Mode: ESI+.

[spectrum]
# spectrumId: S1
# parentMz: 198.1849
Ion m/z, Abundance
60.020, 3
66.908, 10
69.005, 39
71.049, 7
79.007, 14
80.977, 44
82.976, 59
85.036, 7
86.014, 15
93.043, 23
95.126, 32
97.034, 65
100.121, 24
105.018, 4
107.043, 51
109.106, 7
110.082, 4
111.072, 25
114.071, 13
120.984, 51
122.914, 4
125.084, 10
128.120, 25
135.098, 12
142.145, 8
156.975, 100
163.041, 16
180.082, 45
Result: Best ion formula, uncertain: C12H24NO+. This scan alone may not settle the call. Much of the strong signal is not assigned to this ion. It comes off at 7.8 min. Energy setting: 35.

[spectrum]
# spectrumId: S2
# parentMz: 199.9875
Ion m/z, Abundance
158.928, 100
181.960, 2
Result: Likely inorganic or metal-containing ion. This scan alone may not settle the call. Confidence 0.78. It comes off at 7.7 min. Energy setting: 35.

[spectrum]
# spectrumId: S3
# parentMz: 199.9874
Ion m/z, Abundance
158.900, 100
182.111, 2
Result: Likely inorganic or metal-containing ion. This scan alone may not settle the call. Confidence 0.78. It comes off at 7.6 min. Energy setting: 35.

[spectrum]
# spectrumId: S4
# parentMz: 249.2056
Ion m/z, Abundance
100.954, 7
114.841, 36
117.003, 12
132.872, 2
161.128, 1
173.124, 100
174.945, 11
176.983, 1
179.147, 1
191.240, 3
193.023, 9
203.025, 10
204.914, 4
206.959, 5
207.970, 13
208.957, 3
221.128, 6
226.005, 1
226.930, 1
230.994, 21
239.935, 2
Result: Likely inorganic or metal-containing ion. This scan alone may not settle the call. Confidence 0.78. It comes off at 7.9 min. Energy setting: 35.

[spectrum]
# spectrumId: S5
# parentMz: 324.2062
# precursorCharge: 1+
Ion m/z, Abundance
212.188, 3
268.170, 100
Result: Best ion formula, uncertain: C20H26N3O+. This scan alone may not settle the call. Confidence 0.88. It comes off at 7.7 min. Energy setting: 35.
Fragment ions: 268.170 = C18H22NO+ (C2H4N2 lost)

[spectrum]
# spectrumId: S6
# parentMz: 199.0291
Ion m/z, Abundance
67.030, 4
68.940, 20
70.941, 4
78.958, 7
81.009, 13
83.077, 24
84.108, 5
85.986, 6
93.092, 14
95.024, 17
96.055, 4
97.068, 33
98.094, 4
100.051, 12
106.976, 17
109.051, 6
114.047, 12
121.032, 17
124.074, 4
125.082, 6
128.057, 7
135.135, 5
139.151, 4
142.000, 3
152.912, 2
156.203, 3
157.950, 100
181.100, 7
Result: Fragments with one fitting formula: 95.024 C4H3N2O+. No confident formula. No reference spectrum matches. The spectrum may be mixed. It comes off at 8.6 min. Energy setting: 35.

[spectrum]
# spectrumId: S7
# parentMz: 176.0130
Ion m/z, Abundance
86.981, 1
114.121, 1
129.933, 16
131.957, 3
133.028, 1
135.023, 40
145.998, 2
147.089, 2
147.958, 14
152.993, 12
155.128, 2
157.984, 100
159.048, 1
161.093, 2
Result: Likely inorganic or metal-containing ion. This scan alone may not settle the call. Confidence 0.78. The spectrum may be mixed. It comes off at 7.9 min. Energy setting: 35.

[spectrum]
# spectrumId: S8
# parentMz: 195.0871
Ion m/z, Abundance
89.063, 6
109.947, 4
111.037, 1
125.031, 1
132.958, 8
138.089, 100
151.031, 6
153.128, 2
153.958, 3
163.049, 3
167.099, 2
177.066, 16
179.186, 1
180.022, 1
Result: Best ion formula, uncertain: C8H11N4O2+. This scan alone may not settle the call. It comes off at 8.4 min. Energy setting: 35.

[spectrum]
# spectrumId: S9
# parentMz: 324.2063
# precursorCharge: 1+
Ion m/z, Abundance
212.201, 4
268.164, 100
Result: Best ion formula, uncertain: C20H26N3O+. This scan alone may not settle the call. Much of the strong signal is not assigned to this ion. It comes off at 7.7 min. Energy setting: 35.

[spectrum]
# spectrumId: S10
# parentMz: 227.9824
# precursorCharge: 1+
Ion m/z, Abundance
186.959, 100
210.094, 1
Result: Likely inorganic or metal-containing ion. This scan alone may not settle the call. Confidence 0.78. It comes off at 7.7 min. Energy setting: 35.

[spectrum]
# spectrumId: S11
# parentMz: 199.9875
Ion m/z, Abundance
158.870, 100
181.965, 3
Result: Likely inorganic or metal-containing ion. This scan alone may not settle the call. Confidence 0.78. It comes off at 8.5 min. Energy setting: 35.

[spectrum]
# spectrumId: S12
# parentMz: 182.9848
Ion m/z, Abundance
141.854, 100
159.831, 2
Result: Likely inorganic or metal-containing ion. This scan alone may not settle the call. Confidence 0.78. It comes off at 7.9 min. Energy setting: 35.

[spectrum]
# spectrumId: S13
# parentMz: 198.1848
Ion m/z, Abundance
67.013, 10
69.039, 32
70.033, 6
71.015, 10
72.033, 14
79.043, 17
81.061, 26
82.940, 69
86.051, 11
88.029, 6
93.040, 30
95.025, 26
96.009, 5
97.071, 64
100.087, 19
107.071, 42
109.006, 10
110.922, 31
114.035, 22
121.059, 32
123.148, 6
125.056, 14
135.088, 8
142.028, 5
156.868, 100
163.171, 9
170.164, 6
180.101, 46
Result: Best ion formula, uncertain: C12H24NO+. This scan alone may not settle the call. Much of the strong signal is not assigned to this ion. The spectrum may be mixed. It comes off at 8.7 min. Energy setting: 35.

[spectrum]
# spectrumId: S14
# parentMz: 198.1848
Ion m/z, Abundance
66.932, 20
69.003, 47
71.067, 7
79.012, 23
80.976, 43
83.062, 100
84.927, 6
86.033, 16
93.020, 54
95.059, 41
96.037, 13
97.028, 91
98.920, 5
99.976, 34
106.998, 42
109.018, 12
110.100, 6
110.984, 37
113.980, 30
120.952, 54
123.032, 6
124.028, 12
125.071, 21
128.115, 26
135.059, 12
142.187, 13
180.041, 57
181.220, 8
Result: Best ion formula, uncertain: C12H24NO+. This scan alone may not settle the call. Much of the strong signal is not assigned to this ion. It comes off at 8.2 min. Energy setting: 35.

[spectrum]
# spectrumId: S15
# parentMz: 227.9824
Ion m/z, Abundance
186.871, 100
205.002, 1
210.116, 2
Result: Likely inorganic or metal-containing ion. This scan alone may not settle the call. Confidence 0.78. It comes off at 8.1 min. Energy setting: 35.

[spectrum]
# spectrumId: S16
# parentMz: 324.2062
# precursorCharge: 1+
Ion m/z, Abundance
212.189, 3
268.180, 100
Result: Best ion formula, uncertain: C20H26N3O+. This scan alone may not settle the call. Confidence 0.88. It comes off at 8.9 min. Energy setting: 35.
Fragment ions: 268.180 = C17H22N3+ (C3H4O lost)

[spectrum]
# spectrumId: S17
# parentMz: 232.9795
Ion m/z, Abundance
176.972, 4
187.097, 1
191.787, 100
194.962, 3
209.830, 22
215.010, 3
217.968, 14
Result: Likely inorganic or metal-containing ion. This scan alone may not settle the call. Confidence 0.78. It comes off at 8.3 min. Energy setting: 35.

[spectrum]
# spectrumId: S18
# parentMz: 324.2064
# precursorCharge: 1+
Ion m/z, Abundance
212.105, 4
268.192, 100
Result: Best ion formula, uncertain: C20H26N3O+. This scan alone may not settle the call. Confidence 0.88. It comes off at 7.6 min. Energy setting: 35.
Fragment ions: 268.192 = C18H24N2+•

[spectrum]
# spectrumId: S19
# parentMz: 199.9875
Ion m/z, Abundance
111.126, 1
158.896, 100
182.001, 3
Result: Likely inorganic or metal-containing ion. This scan alone may not settle the call. Confidence 0.78. It comes off at 8.0 min. Energy setting: 35.

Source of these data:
Acquired on: LTQ-FT (Thermo Fisher Scientific)
This injection: blank injection
Data set: LC-MS analysis of parsley
Accession: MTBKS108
